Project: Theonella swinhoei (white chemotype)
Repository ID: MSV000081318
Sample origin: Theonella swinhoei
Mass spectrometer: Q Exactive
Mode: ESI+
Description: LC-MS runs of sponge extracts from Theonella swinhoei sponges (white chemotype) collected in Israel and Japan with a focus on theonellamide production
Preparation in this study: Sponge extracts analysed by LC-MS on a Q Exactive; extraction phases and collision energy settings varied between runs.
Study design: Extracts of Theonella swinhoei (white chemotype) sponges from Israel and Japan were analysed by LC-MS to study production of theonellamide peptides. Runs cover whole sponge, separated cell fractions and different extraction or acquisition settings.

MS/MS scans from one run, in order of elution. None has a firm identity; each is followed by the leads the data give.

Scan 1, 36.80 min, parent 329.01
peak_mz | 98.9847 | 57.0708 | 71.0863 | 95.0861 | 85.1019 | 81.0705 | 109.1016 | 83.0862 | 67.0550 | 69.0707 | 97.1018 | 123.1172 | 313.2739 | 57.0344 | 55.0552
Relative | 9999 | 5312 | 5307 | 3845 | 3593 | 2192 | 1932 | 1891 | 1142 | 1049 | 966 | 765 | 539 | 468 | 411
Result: By mass alone: 123.1172 C9H15+, 109.1016 C8H13+, 97.1018 C7H13+, 95.0861 C7H11+, 85.1019 C6H13+, 83.0862 C6H11+, 81.0705 C6H9+, 71.0863 C5H11+, 69.0707 C5H9+, 67.0550 C5H7+, 57.0708 C4H9+.

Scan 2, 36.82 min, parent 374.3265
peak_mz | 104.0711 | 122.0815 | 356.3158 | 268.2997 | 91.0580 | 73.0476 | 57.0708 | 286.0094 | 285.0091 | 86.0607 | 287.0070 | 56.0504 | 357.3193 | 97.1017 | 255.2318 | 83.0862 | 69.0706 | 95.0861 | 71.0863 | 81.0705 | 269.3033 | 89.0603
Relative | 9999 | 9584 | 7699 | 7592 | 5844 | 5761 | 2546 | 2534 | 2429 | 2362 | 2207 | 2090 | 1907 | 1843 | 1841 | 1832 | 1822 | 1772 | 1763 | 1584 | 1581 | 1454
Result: By mass alone: 122.0815 C4H12NO3+, 104.0711 C4H10NO2+, 97.1017 C7H13+, 95.0861 C7H11+, 89.0603 C4H9O2+, 86.0607 C4H8NO+, 83.0862 C6H11+, 81.0705 C6H9+, 71.0863 C5H11+, 69.0706 C5H9+, 57.0708 C4H9+, 56.0504 C3H6N+.

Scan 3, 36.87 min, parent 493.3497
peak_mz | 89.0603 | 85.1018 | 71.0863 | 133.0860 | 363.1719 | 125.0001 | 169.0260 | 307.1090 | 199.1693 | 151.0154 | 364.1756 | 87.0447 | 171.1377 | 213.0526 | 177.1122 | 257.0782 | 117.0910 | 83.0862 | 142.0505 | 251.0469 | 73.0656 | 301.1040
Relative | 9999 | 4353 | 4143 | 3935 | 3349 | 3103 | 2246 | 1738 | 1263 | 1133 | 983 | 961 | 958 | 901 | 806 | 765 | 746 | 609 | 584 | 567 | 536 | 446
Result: By mass alone: 142.0505 C6H8NO3+, 89.0603 C4H9O2+, 87.0447 C4H7O2+, 85.1018 C6H13+, 83.0862 C6H11+, 73.0656 C4H9O+, 71.0863 C5H11+.

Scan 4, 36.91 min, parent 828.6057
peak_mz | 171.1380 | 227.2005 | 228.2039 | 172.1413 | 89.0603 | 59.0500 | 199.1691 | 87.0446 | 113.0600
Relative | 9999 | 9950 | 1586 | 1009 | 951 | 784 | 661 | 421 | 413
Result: By mass alone: 89.0603 C4H9O2+, 59.0500 C3H7O+.

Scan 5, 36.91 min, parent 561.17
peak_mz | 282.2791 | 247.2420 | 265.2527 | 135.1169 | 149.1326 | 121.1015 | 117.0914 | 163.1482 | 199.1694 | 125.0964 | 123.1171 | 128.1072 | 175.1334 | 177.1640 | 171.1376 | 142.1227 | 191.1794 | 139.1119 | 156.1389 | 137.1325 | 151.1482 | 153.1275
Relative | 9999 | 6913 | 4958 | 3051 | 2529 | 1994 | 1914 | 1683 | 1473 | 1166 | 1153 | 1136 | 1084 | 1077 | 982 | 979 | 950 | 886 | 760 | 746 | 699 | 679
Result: By mass alone: 156.1389 C9H18NO+, 135.1169 C10H15+, 128.1072 C7H14NO+, 125.0964 C8H13O+, 123.1171 C9H15+, 121.1015 C9H13+, 117.0914 C6H13O2+.

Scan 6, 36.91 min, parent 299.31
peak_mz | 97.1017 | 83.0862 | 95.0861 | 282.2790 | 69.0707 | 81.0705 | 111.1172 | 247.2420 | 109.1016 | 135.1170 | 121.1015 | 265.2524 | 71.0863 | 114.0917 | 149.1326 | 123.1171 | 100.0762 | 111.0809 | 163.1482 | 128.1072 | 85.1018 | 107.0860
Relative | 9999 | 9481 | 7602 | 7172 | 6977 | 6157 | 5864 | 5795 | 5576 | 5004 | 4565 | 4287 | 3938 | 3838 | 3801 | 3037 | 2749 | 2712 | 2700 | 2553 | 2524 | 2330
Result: By mass alone: 97.1017 C7H13+, 95.0861 C7H11+, 85.1018 C6H13+, 83.0862 C6H11+, 81.0705 C6H9+, 71.0863 C5H11+, 69.0707 C5H9+.

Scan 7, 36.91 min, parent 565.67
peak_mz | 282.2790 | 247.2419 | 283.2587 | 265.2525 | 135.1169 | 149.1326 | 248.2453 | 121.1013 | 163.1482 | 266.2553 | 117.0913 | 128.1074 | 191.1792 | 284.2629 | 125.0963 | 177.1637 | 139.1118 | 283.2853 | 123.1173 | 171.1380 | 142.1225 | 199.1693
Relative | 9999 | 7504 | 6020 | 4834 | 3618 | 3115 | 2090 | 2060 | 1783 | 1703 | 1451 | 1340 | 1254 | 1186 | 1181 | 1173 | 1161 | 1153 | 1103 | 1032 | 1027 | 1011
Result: By mass alone: 128.1074 C7H14NO+, 123.1173 C9H15+, 121.1013 C9H13+, 117.0913 C6H13O2+.

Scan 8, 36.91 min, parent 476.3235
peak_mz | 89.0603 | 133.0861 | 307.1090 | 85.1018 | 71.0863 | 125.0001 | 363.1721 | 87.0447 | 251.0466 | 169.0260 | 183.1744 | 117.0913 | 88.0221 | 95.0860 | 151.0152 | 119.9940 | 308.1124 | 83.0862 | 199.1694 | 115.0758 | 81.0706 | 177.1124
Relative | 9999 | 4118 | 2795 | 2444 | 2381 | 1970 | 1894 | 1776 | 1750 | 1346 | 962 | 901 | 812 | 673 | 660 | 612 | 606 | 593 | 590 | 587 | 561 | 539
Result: By mass alone: 117.0913 C6H13O2+, 115.0758 C6H11O2+, 95.0860 C7H11+, 89.0603 C4H9O2+, 87.0447 C4H7O2+, 85.1018 C6H13+, 83.0862 C6H11+, 81.0706 C6H9+, 71.0863 C5H11+.

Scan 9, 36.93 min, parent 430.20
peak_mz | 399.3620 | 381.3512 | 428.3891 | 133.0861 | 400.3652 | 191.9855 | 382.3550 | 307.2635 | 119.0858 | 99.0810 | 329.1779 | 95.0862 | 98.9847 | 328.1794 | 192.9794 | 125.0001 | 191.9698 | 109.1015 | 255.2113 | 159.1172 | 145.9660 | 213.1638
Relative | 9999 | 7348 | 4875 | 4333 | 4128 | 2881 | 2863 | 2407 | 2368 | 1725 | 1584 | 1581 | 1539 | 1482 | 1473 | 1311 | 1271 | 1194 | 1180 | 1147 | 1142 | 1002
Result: By mass alone: 159.1172 C12H15+, 119.0858 C9H11+, 109.1015 C8H13+, 99.0810 C6H11O+, 95.0862 C7H11+.

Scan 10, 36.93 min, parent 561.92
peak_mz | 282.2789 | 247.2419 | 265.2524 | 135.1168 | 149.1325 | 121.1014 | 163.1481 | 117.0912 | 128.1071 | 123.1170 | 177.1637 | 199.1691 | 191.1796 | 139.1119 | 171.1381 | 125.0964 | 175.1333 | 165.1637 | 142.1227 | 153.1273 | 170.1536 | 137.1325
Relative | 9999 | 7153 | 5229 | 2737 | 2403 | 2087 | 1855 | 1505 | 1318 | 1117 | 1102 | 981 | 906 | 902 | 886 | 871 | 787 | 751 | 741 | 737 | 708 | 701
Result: By mass alone: 125.0964 C8H13O+, 123.1170 C9H15+, 121.1014 C9H13+, 117.0912 C6H13O2+.

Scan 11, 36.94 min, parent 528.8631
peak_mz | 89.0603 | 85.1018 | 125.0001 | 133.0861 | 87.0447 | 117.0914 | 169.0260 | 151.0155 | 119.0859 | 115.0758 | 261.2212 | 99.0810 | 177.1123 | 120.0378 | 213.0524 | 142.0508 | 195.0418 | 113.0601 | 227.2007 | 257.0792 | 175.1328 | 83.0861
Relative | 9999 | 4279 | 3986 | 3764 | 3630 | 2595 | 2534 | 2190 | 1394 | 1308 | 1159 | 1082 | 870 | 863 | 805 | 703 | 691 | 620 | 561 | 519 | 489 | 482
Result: By mass alone: 142.0508 C6H8NO3+, 119.0859 C9H11+, 117.0914 C6H13O2+, 115.0758 C6H11O2+, 113.0601 C6H9O2+, 99.0810 C6H11O+, 89.0603 C4H9O2+, 87.0447 C4H7O2+, 85.1018 C6H13+.

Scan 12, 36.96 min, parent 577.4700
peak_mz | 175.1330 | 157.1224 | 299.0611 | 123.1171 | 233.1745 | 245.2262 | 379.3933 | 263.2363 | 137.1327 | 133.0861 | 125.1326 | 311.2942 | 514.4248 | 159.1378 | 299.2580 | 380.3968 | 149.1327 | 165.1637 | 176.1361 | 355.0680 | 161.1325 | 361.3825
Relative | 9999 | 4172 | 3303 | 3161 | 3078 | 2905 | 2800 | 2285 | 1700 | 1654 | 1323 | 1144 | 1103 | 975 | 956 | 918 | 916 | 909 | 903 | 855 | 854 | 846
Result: By mass alone: 149.1327 C11H17+, 137.1327 C10H17+, 125.1326 C9H17+, 123.1171 C9H15+.

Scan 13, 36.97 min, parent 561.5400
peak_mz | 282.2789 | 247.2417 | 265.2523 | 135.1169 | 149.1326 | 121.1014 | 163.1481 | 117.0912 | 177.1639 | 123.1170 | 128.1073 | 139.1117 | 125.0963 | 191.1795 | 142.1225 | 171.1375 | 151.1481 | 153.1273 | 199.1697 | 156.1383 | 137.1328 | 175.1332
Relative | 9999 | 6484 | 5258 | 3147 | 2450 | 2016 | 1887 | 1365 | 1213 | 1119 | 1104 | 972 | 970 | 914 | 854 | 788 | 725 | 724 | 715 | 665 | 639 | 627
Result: By mass alone: 137.1328 C10H17+, 128.1073 C7H14NO+, 123.1170 C9H15+, 121.1014 C9H13+, 117.0912 C6H13O2+.

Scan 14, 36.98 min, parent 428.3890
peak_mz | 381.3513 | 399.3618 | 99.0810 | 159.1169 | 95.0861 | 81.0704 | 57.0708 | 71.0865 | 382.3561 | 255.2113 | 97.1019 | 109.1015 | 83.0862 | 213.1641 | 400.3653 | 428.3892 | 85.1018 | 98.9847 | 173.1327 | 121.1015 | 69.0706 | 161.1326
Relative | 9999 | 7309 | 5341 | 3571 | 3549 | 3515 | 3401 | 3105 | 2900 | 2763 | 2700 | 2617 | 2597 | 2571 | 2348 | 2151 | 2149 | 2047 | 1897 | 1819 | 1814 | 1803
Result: By mass alone: 173.1327 C13H17+, 121.1015 C9H13+, 109.1015 C8H13+, 99.0810 C6H11O+, 97.1019 C7H13+, 95.0861 C7H11+, 85.1018 C6H13+, 83.0862 C6H11+, 81.0704 C6H9+, 69.0706 C5H9+.

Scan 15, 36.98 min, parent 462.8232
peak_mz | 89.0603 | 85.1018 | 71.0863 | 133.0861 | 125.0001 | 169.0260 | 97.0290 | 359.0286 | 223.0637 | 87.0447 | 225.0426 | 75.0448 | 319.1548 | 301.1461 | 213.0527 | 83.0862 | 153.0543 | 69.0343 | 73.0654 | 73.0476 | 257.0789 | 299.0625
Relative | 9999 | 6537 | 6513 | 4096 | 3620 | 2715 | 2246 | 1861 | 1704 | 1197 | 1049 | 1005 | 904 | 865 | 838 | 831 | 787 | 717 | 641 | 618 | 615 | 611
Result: By mass alone: 97.0290 C5H5O2+, 89.0603 C4H9O2+, 87.0447 C4H7O2+, 85.1018 C6H13+, 83.0862 C6H11+, 75.0448 C3H7O2+, 73.0654 C4H9O+, 71.0863 C5H11+, 69.0343 C4H5O+.
